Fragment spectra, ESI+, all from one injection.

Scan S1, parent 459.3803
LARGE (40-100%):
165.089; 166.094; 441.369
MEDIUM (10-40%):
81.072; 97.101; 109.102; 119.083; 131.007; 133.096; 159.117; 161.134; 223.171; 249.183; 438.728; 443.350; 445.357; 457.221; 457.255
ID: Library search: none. No confident formula. Neutral losses: H2O to 441.369. Small ions: 159.117 C12H15+, 97.101 C7H13+. Retention time: 629 s.

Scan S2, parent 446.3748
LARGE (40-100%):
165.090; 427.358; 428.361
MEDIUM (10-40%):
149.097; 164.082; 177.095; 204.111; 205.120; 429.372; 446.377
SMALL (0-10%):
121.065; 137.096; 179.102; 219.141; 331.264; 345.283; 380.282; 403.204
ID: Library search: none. No confident formula. Small ions: 149.097 C10H13O+, 137.096 C9H13O+, 121.065 C8H9O+. Retention time: 652 s.

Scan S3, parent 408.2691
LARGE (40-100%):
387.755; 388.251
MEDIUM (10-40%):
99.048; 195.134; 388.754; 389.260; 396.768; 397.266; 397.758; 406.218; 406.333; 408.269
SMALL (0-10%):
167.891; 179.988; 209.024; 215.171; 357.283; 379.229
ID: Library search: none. No confident formula. Retention time: 713 s.

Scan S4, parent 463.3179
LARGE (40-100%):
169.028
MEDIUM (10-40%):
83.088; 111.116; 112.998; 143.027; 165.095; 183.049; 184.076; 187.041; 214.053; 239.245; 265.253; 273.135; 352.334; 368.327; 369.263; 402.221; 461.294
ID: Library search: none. No confident formula. Retention time: 652 s.

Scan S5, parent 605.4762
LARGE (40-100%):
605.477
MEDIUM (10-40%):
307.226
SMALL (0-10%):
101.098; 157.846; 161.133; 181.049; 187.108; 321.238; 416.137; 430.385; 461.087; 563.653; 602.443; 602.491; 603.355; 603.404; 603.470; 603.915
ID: Ion formula probably C37H65O6+. Retention time: 665 s.

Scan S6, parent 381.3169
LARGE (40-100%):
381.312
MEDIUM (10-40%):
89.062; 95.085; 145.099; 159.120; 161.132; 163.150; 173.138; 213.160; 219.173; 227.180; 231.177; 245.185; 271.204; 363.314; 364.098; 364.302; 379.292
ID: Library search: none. No confident formula. Small ions: 161.132 C12H17+, 95.085 C7H11+. Retention time: 513 s.

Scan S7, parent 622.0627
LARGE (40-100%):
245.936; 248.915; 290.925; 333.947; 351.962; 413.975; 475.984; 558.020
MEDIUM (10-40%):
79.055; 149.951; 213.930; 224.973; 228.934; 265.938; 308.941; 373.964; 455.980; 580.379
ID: Likely inorganic or metal-containing ion. Confidence 0.65. Retention time: 900 s.

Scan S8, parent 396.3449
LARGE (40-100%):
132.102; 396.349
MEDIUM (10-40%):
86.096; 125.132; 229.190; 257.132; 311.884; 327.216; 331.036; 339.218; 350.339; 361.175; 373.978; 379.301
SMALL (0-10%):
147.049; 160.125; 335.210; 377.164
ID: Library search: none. No confident formula. Neutral losses: CH2O2 to 350.339. Small ions: 132.102 C6H14NO2+, 125.132 C9H17+, 86.096 C5H12N+. Commonly read as 86.096 (leucine or isoleucine immonium), though other structures fit. Retention time: 620 s.

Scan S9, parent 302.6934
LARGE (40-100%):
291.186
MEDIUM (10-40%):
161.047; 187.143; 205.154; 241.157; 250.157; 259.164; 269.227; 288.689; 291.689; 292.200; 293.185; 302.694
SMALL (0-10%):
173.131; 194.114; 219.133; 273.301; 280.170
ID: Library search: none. No confident formula. Retention time: 522 s.

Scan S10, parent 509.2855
LARGE (40-100%):
509.285 [C29H42NaO6+ precursor]
MEDIUM (10-40%):
142.027 [C6H6O4+•]
SMALL (0-10%):
97.101 [C7H13+]; 155.003; 201.121; 237.220 [C16H29O+]; 237.287; 238.033; 369.350; 370.352; 465.261 [C27H38NaO5+ (C2H4O lost)]; 465.328; 476.368; 488.388; 493.343; 506.339; 506.428; 507.328
ID: Ion formula probably C29H42NaO6+. This ion alone may not settle the call. Confidence 0.90. Retention time: 557 s.

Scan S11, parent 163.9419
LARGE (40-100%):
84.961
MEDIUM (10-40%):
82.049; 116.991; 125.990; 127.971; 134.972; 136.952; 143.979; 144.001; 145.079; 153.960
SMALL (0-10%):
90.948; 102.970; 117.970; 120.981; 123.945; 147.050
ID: Likely inorganic or metal-containing ion. Confidence 0.65. Retention time: 901 s.

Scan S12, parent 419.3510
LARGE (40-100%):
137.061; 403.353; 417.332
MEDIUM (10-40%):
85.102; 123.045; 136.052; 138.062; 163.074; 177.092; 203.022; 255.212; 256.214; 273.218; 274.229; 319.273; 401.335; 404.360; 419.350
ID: Ion formula probably C27H47O3+. Retention time: 613 s.

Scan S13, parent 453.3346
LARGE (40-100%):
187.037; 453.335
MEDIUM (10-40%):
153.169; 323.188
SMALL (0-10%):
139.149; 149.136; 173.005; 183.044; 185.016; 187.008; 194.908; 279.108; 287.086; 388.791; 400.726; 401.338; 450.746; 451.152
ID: Ion formula probably C30H45O3+. A better scan would help confirm this. Retention time: 765 s.

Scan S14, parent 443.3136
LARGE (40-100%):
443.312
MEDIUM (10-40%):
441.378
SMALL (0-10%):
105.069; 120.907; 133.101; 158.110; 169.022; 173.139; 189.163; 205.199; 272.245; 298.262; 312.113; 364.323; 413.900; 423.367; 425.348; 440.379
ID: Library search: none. No confident formula. Small ions: 133.101 C10H13+, 105.069 C8H9+. Retention time: 556 s.

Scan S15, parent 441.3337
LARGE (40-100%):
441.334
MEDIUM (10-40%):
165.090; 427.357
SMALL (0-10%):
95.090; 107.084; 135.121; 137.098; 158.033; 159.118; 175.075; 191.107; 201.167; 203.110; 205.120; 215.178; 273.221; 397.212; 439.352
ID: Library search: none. No confident formula. Retention time: 601 s.

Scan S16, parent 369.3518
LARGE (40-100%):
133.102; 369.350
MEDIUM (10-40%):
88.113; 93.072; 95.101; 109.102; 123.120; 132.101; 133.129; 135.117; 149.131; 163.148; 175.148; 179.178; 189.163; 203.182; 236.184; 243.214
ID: Ion formula probably C27H45+. Retention time: 597 s.

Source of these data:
Organism: Mus musculus
Instrument: maXis
This injection: treatment: saline control; material: cecum
Project: CalTech murine model autism study
Tags: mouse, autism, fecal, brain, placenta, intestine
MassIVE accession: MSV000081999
